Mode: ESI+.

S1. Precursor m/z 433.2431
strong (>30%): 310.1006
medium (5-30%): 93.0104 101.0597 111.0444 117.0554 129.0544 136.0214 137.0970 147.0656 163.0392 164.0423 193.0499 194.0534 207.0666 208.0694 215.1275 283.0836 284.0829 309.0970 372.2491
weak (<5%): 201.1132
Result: Tentative composition C21H37O9+. A better scan would help confirm this. RT = 13.1 min

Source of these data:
Source given for the study: environmental samples
Acquired on: Q Exactive
Preparation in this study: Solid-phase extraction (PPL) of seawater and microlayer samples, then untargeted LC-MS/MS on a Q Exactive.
Setting: seaspray mesocosm
Extract: solid-phase extraction (PPL)
Material: total organic matter
Data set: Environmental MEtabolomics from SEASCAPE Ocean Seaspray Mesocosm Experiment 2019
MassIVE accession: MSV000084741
